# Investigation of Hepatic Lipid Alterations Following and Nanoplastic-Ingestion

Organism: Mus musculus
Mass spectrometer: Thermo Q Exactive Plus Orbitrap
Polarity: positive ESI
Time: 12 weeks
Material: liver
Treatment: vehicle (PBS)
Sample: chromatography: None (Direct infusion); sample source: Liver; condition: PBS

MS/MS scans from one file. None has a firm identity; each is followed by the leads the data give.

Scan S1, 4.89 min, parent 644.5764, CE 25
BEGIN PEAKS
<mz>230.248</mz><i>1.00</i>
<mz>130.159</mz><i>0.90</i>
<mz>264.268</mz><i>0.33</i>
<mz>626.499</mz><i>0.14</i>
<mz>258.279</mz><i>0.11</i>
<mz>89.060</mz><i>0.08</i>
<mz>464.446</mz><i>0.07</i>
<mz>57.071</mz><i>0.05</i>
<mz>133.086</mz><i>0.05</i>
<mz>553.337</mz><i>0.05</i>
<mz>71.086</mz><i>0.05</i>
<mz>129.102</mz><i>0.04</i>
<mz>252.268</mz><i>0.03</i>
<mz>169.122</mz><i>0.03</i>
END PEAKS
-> Fragments with one fitting formula: 89.060 C4H9O2+, 57.071 C4H9+.

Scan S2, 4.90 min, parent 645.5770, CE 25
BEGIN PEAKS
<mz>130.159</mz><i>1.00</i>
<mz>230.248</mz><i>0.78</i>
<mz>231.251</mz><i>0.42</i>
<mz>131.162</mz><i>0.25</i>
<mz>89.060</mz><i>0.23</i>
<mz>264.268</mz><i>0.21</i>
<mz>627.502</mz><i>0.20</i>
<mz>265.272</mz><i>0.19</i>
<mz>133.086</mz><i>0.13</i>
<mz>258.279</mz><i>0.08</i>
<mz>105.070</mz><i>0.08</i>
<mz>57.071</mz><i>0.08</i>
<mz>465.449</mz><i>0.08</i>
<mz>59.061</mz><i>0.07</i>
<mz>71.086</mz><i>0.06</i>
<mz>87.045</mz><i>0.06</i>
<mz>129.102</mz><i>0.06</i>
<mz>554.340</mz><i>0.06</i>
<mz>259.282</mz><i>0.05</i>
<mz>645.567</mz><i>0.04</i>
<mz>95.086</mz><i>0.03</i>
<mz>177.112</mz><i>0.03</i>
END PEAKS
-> Fragments with one fitting formula: 105.070 C8H9+, 89.060 C4H9O2+, 87.045 C4H7O2+, 71.086 C5H11+, 59.061 C2H7N2+, 57.071 C4H9+. Possible markers: 89.060 (polyethylene glycol unit).

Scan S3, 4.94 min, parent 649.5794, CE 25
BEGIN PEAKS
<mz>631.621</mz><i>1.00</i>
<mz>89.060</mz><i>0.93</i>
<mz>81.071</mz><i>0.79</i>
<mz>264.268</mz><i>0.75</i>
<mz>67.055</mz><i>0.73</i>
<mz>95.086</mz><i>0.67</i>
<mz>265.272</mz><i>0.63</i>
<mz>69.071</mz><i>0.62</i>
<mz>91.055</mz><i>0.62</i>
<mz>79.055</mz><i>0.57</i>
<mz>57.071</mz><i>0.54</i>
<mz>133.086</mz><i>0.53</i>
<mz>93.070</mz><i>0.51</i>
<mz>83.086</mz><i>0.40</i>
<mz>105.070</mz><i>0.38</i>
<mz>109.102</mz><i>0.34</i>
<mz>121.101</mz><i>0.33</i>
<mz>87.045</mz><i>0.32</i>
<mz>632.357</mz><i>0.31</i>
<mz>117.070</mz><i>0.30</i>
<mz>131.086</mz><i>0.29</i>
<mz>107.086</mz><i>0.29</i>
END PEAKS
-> Fragments with one fitting formula: 109.102 C8H13+, 107.086 C8H11+, 105.070 C8H9+, 95.086 C7H11+, 93.070 C7H9+, 91.055 C7H7+, 89.060 C4H9O2+, 87.045 C4H7O2+, 83.086 C6H11+, 81.071 C6H9+, 79.055 C6H7+, 69.071 C5H9+, 67.055 C5H7+. Possible markers: 91.055 (benzyl or tropylium), 89.060 (polyethylene glycol unit).

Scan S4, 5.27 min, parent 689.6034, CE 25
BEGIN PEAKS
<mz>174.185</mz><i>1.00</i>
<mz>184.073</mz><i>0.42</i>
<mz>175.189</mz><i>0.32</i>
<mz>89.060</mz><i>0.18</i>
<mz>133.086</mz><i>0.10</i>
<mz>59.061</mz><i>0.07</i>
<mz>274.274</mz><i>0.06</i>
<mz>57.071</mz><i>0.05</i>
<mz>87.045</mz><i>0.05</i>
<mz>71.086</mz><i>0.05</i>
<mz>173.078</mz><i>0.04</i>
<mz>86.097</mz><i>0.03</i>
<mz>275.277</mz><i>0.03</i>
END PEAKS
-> Fragments with one fitting formula: 89.060 C4H9O2+, 87.045 C4H7O2+, 59.061 C2H7N2+. Possible markers: 89.060 (polyethylene glycol unit).

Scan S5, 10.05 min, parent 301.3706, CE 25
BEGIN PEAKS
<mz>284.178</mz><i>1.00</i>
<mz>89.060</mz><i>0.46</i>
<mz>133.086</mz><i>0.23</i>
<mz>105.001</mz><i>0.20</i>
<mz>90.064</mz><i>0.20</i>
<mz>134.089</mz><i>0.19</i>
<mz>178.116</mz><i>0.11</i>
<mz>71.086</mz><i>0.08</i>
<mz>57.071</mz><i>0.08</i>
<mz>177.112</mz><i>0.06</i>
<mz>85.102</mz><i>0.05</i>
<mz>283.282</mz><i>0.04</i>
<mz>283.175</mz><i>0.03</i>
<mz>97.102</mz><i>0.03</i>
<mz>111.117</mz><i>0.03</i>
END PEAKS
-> Fragments with one fitting formula: 89.060 C4H9O2+, 71.086 C5H11+. Possible markers: 89.060 (polyethylene glycol unit).
